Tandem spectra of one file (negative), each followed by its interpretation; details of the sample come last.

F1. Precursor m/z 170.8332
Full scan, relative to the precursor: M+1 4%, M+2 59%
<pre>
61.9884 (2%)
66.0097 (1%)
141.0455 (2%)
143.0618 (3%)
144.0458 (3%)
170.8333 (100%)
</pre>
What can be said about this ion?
Unassigned. Eluted at 3.1 min. Energy setting: 33.

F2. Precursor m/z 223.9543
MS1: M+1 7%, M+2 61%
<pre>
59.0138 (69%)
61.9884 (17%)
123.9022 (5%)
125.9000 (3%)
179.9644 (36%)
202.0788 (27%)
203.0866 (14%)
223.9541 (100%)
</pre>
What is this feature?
Mass differences fit CO2 to 179.9644. Eluted at 3.1 min. Energy setting: 33.

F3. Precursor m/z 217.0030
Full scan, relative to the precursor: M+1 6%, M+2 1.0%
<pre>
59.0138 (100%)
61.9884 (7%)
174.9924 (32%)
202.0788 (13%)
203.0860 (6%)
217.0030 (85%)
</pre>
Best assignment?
Mass differences fit C2H2O to 174.9924. By mass alone: 59.0138 C2H3O2-. Eluted at 3.1 min. Energy setting: 33.

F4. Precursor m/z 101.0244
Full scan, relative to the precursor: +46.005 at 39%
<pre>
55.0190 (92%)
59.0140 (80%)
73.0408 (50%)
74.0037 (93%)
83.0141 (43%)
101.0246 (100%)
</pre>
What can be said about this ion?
Mass differences fit H2O to 83.0141, C2H2O to 59.0140, CH2O2 to 55.0190. Assigned ions: 83.0141 C4H3O2-, 59.0140 C2H3O2-, 55.0190 C3H3O-. Composition C4H5O3-; not identified further. Eluted at 3.1 min. Energy setting: 33.

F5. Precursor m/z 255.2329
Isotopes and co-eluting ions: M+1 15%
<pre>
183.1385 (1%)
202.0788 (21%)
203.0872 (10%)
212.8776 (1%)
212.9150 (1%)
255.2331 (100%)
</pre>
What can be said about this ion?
Likely formula C16H32O2 ([M-H]-, ion C16H31O2-). Eluted at 3.1 min. Energy setting: 33.

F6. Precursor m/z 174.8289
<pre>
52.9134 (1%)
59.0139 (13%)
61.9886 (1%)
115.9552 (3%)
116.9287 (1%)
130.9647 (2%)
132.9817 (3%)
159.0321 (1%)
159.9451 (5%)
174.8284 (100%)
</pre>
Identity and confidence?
Reads as inorganic or metal-containing ion. The spectrum may be mixed. Eluted at 3.1 min. Energy setting: 33.

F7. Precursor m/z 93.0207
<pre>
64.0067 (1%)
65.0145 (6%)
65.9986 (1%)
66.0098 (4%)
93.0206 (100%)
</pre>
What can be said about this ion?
Mass differences fit HCN to 66.0098. Likely formula C3H2N4 ([M-H]-, ion C3HN4-). Eluted at 3.1 min. Energy setting: 33.

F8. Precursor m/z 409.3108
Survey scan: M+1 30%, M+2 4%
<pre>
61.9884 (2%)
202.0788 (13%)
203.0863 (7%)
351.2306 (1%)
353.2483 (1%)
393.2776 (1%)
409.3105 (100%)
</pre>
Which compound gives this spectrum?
Tentative composition C28H41O2-. Eluted at 3.2 min. Energy setting: 33.

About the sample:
Mass spectrometer: Thermo Orbitrap Exploris 120
Preparation in this study: 25 mg colon homogenized in cold 80% methanol, dried, reconstituted; HILIC (BEH Amide) LC on Orbitrap Exploris 120, negative ESI, m/z 70-1050; pooled QC injected every 10 runs.
Run type: pooled QC
Sample: material: Colon; chromatography: HILIC; ACQUITY UPLC BEH Amide (150 x 2.1 mm, 1.7 μm)
Dataset: The colon tissues from TIGARf/f mice,DSS-induced TIGARf/f mice,TIGARf/fVil1-Cre mice and DSS-induced TIGARf/fVil1-Cre mice
Repository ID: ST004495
